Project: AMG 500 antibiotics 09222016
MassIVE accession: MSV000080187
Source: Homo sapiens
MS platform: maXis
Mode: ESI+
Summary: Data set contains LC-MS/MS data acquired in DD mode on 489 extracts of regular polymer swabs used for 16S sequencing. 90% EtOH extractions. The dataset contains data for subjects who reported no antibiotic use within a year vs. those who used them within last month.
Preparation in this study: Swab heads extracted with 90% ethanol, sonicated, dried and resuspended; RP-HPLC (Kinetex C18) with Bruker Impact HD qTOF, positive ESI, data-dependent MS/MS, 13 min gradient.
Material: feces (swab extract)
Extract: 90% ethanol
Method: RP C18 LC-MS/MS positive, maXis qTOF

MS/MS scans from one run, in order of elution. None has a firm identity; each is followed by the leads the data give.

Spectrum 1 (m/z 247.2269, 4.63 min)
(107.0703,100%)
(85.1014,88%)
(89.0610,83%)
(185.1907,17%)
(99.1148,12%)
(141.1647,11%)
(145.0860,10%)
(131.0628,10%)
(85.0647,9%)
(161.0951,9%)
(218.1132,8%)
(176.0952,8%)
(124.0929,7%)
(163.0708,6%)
Low-mass fragments fit 107.0703 C4H11O3+, 85.1014 C6H13+.

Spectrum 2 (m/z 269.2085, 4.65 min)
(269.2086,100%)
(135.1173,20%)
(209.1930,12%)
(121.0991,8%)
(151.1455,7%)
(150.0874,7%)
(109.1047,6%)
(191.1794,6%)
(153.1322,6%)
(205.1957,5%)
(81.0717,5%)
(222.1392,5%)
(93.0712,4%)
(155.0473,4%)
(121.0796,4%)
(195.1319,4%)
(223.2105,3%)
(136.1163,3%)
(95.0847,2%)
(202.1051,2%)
Ion formula C14H30NaO3+; adduct and structure open. This ion alone may not settle the call.

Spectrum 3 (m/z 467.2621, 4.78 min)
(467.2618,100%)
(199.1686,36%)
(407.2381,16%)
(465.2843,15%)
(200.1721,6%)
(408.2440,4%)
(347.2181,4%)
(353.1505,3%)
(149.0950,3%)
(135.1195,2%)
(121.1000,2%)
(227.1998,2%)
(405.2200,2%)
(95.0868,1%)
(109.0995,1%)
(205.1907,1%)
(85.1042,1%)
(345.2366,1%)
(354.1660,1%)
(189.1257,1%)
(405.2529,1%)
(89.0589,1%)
Ion formula probably C23H40NaO8+. A better scan would help confirm this.

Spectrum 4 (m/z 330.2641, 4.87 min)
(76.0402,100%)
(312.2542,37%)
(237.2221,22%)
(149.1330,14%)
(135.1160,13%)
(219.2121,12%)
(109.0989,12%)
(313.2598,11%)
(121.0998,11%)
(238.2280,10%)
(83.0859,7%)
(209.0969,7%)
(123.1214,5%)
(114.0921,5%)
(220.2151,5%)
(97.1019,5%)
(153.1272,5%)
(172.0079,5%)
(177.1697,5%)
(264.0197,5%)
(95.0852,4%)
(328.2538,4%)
[M+H]+ of C18H35NO4; a weak lead is 3-hydroxyhexadecanoyl glycine, CCCCCCCCCCCCCC(O)CC(=O)NCC(=O)O or something close to it. A better scan would help confirm this. Confidence 0.54.
Candidates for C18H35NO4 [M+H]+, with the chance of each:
  3-hydroxyhexadecanoyl glycine, CCCCCCCCCCCCCC(O)CC(=O)NCC(=O)O (0.19)
  not listed (0.81)

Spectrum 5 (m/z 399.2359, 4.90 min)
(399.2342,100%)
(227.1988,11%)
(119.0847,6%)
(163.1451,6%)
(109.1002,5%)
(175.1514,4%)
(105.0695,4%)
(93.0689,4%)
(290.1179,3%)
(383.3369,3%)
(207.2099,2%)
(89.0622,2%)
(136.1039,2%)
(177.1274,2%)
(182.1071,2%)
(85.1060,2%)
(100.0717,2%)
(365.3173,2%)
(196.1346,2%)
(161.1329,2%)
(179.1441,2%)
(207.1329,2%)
Ion formula probably C19H36NaO7+. This ion alone may not settle the call.

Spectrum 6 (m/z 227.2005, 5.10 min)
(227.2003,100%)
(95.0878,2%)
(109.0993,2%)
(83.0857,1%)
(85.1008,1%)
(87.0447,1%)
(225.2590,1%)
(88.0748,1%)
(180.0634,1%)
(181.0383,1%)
Assigned ions: 87.0447 C4H7O2+, 85.1008 C6H13+, 83.0857 C6H11+. Ion C14H27O2+, likely [M+H]+ of C14H26O2; structure open.

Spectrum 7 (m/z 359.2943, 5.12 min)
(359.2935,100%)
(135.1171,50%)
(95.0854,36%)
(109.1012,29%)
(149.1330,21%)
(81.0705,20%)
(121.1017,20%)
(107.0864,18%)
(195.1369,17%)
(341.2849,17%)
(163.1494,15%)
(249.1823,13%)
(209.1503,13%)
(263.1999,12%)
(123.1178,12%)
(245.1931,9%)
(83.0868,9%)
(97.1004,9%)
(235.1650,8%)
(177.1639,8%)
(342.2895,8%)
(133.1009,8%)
Tentatively Lithocholic acid, CC(CCC(=O)O)C1CCC2C3CCC4CC(O)CCC4(C)C3CCC12C (C24H40O3, [M+H-H2O]+). Confidence 0.58.
Candidates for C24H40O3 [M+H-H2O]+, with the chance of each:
  Lithocholic acid, CC(CCC(=O)O)C1CCC2C3CCC4CC(O)CCC4(C)C3CCC12C (0.58)
  CC(CCC(=O)O)C1CCC2C3CCC4CCCC(O)C4(C)C3CCC12C (0.04)
  7alpha-Hydroxy-5beta-cholan-24-oic Acid, CC(CCC(=O)O)C1CCC2C3C(O)CC4CCCCC4(C)C3CCC12C (0.03)
  not listed (0.35)

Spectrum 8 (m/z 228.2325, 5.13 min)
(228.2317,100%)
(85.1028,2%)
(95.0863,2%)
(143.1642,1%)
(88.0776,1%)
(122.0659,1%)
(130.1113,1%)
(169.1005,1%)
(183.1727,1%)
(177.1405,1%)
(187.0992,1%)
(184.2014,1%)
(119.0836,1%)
Ion formula probably C14H30NO+.

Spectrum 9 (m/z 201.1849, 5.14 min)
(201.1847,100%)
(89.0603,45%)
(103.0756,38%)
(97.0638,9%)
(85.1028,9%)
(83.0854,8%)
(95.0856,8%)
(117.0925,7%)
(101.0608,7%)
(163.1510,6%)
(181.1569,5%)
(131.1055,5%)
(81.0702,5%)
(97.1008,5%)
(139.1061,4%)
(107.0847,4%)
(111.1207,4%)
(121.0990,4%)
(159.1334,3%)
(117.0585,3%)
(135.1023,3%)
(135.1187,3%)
Ion C12H25O2+, likely [M+H]+ of C12H24O2; structure open. A better scan would help confirm this. Confidence 0.92.

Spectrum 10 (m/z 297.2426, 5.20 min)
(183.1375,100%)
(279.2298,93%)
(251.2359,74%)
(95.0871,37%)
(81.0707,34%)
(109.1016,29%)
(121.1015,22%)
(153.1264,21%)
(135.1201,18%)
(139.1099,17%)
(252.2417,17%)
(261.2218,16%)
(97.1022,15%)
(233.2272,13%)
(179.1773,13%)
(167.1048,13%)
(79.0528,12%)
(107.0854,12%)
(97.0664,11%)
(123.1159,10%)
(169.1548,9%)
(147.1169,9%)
Ion C18H33O3+, likely [M+H]+ of C18H32O3; structure open.

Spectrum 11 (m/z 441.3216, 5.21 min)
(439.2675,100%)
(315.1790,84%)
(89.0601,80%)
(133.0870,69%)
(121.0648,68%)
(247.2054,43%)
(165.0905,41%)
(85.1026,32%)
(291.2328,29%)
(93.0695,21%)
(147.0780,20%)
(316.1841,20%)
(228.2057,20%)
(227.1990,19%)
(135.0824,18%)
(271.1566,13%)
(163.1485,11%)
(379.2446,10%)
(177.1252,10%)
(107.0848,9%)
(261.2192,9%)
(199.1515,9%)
Ion C25H45O6+, likely [M+H]+ of C25H44O6; structure open. A better scan would help confirm this. Confidence 0.89.
Candidates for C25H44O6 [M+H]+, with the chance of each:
  CCCCCCC(C)(C)c1ccc(OCCOCCOCCOCCOCCO)cc1 (0.19)
  CCCCCCCCCc1ccc(OCCOCCOCCOCCOCCO)cc1 (0.18)
  not listed (0.63)

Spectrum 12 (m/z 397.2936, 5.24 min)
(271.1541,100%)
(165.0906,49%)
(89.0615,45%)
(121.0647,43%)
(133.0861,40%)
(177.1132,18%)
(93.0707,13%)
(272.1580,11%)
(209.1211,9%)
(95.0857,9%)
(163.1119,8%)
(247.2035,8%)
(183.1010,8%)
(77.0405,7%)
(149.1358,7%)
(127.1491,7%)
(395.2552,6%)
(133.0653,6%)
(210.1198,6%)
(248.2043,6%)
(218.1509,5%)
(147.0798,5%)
[M+H]+ of C23H40O5; a weak lead is nonoxynol 4, CCCCCCCCCc1ccc(OCCOCCOCCOCCO)cc1 or something close to it. Confidence 0.51.
Candidates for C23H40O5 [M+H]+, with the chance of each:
  CCCCCCC(C)(C)c1ccc(OCCOCCOCCOCCO)cc1 (0.25)
  nonoxynol 4, CCCCCCCCCc1ccc(OCCOCCOCCOCCO)cc1 (0.19)
  not listed (0.56)

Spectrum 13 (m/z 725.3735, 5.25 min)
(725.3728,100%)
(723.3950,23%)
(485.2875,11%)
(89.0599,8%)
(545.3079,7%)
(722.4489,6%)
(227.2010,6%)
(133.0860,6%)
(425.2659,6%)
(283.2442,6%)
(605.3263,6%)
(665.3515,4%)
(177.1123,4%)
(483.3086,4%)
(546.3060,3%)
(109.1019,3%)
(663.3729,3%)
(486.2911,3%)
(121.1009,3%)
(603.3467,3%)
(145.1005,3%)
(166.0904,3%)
Losses from the precursor: C2H4O2 to 665.3515. Low-mass fragments fit 133.0860 C6H13O3+, 121.1009 C9H13+, 89.0599 C4H9O2+.

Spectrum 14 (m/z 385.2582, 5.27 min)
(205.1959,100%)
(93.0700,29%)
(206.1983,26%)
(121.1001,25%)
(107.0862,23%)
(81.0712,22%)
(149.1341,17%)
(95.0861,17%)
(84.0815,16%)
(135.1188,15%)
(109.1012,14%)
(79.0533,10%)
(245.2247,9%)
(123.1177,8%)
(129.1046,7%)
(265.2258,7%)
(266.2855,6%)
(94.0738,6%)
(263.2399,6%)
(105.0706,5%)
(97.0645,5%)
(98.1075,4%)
Losses from the precursor: C6H12O6 to 205.1959. Low-mass fragments fit 109.1012 C8H13+, 93.0700 C7H9+.

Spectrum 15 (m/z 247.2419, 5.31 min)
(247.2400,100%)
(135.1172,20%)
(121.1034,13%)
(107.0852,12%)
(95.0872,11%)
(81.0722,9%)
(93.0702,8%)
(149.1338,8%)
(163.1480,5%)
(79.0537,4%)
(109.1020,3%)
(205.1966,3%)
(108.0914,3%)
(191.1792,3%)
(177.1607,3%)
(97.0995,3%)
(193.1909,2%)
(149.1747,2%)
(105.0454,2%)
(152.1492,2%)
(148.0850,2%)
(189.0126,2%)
Losses from the precursor: C4H8 to 191.1792. Low-mass fragments fit 163.1480 C12H19+, 135.1172 C10H15+, 107.0852 C8H11+, 93.0702 C7H9+, 79.0537 C6H7+.

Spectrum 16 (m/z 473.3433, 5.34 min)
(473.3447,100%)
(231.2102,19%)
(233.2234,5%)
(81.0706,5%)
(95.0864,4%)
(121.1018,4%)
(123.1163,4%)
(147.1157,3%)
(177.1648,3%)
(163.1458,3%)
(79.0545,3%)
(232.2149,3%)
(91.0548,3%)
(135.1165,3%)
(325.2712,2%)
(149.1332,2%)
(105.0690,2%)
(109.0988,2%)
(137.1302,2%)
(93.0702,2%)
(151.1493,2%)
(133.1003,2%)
Low-mass fragments fit 135.1165 C10H15+, 123.1163 C9H15+, 93.0702 C7H9+, 79.0545 C6H7+.

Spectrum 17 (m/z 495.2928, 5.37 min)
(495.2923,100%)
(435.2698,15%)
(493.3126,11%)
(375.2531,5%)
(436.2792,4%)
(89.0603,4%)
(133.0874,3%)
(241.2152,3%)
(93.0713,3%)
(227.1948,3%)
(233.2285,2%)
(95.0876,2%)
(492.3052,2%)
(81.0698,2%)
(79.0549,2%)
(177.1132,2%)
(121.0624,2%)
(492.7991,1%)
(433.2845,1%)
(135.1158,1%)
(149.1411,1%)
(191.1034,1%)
Ion formula probably C25H44NaO8+.

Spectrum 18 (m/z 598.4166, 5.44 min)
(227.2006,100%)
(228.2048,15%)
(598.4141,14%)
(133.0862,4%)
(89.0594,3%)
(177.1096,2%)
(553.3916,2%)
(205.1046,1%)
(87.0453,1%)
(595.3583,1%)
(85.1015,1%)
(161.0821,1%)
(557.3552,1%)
[M+NH4]+ of C29H56O11; a weak lead is CCCCCCCCCCCC(=O)OCCOCCOCCOCCOCCOCCOCCOCCC(=O)O or something close to it. Confidence 0.52.
Candidates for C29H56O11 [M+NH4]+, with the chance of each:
  CCCCCCCCCCCC(=O)OCCOCCOCCOCCOCCOCCOCCOCCC(=O)O (0.45)
  CCCCCCCCCCCC(=O)OCCOCCOCCOCCOCCOCCOCCOCC(=O)OC (0.11)
  not listed (0.44)

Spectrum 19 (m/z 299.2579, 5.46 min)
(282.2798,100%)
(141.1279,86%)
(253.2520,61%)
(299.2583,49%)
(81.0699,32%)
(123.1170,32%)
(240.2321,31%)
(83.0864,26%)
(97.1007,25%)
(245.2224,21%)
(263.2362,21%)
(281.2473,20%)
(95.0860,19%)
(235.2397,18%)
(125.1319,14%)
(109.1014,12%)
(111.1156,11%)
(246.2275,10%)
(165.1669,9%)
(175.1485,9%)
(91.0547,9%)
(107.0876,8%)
Fragment formulas: 253.2520 C17H33O+, 141.1279 C9H17O+, 123.1170 C9H15+, 97.1007 C7H13+, 83.0864 C6H11+, 81.0699 C6H9+. Ion C18H35O3+, likely [M+H]+ of C18H34O3; structure open. Confidence 0.91.
Candidates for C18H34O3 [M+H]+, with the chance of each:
  FA 18:1+1O, CCCCCCCCC1OC1CCCCCCCC(=O)O (0.08)
  10-Oxooctadecanoic acid, CCCCCCCCC(=O)CCCCCCCCC(=O)O (0.05)
  not listed (0.87)

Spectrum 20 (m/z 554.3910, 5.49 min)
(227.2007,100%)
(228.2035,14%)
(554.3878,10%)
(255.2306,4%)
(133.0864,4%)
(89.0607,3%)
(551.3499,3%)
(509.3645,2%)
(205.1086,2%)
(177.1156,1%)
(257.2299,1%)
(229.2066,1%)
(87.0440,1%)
Ion C27H56NO10+, likely [M+NH4]+ of C27H52O10; structure open. Confidence 0.79.

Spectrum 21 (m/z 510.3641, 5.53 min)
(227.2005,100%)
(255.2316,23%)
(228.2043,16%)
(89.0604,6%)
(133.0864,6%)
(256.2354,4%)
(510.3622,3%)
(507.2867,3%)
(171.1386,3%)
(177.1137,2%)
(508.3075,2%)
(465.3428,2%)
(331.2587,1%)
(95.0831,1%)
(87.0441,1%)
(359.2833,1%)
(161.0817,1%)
Ion formula probably C25H52NO9+. Confidence 0.66.
Candidates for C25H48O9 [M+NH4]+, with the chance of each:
  CCCCCCCCCCCC(=O)OCCOCCOCCOCCOCCOCC(=O)OC (0.42)
  CCCCCCCCCCCC(=O)OCCOCCOCCOCCOCCOCCC(=O)O (0.12)
  not listed (0.46)

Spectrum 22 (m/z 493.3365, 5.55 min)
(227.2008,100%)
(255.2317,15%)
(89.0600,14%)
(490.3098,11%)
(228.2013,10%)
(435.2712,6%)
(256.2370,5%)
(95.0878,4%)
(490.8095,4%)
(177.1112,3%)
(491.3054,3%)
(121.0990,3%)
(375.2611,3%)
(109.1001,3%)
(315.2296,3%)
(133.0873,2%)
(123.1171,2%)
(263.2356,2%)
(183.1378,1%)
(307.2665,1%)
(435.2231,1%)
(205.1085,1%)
Fragments: 255.2317 C16H31O2+, 227.2008 C14H27O2+. Ion C25H49O9+, likely [M+H]+ of C25H48O9; structure open. Confidence 0.85.
Candidates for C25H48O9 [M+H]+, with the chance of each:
  CCCCCCCCCCCC(=O)OCCOCCOCCOCCOCCOCCC(=O)O (0.34)
  CCCCCCCCCCCC(=O)OCCOCCOCCOCCOCCOCC(=O)OC (0.15)
  not listed (0.51)
